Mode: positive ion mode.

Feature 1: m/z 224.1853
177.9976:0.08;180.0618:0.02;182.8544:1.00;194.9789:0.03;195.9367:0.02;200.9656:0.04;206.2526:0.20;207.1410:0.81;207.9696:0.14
Tentative composition C10H26NO4+. Another ion of the same compound would help confirm this. Much of the strong signal is not assigned to this ion. The spectrum may be mixed. RT 6.8 min. CE 35.

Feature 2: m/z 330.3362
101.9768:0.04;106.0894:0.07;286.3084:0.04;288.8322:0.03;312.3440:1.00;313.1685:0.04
Tentative composition C20H44NO2+. Much of the strong signal is not assigned to this ion. RT 7.5 min. CE 35.

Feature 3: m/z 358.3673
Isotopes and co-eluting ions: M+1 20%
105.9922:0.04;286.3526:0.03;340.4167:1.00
Tentative composition C22H48NO2+. Much of the strong signal is not assigned to this ion. RT 7.8 min. CE 35.

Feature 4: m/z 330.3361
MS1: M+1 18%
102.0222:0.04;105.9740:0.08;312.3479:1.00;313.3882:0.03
Tentative composition C20H44NO2+. Much of the strong signal is not assigned to this ion. RT 8.9 min. CE 35.

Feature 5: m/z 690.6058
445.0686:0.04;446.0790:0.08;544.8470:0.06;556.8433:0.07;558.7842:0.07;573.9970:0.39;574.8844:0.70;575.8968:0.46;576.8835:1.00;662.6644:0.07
Reads as inorganic or metal-containing ion. The spectrum may be mixed. RT 9.5 min. CE 35.

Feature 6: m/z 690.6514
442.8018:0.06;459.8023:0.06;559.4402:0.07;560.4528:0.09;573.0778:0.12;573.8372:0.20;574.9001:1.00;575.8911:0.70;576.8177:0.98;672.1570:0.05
Reads as inorganic or metal-containing ion. The spectrum may be mixed. RT 9.5 min. CE 35.

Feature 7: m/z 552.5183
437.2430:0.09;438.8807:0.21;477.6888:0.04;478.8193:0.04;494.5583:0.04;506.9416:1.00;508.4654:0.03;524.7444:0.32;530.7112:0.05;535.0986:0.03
Reads as inorganic or metal-containing ion. The spectrum may be mixed. RT 9.5 min. CE 35.

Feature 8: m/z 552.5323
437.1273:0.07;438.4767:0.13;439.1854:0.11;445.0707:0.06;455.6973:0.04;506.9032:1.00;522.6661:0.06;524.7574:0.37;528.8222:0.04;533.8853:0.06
Reads as inorganic or metal-containing ion. The spectrum may be mixed. RT 9.6 min. CE 35.

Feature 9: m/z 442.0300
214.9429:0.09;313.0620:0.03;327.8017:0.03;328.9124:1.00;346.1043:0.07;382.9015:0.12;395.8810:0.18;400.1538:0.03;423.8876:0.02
Reads as inorganic or metal-containing ion. The spectrum may be mixed. RT 10.0 min. CE 35.

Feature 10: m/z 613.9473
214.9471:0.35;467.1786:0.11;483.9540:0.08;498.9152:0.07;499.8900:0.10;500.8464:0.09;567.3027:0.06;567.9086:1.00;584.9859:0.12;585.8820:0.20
Reads as inorganic or metal-containing ion. The spectrum may be mixed. RT 10.0 min. CE 35.

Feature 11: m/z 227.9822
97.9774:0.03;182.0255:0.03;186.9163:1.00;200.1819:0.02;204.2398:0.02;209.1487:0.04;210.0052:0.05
Reads as inorganic or metal-containing ion. A better scan would help confirm this. The spectrum may be mixed. RT 10.5 min. CE 35.

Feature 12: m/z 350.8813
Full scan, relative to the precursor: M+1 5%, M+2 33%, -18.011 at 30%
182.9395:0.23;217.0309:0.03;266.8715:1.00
Reads as inorganic or metal-containing ion. RT 11.6 min. CE 35.

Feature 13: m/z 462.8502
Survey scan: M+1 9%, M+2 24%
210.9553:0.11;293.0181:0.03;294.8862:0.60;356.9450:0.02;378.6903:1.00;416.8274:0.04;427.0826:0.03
Reads as inorganic or metal-containing ion. RT 11.6 min. CE 35.

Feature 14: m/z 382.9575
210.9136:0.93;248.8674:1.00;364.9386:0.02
Reads as inorganic or metal-containing ion. The spectrum may be mixed. RT 11.6 min. CE 35.

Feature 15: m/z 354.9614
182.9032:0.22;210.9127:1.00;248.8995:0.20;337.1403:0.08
Reads as inorganic or metal-containing ion. RT 11.7 min. CE 35.

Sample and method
Listed for the study as a whole: Petroselinum crispum, blank sample
MS platform: LTQ-FT (Thermo Fisher Scientific)
Run details: treatment: greenhouse grown, 15N labeled; organism: Petroselinum crispum; cultivar: Paramount; tissue: shoot
Dataset: LC-MS analysis of parsley
Accession: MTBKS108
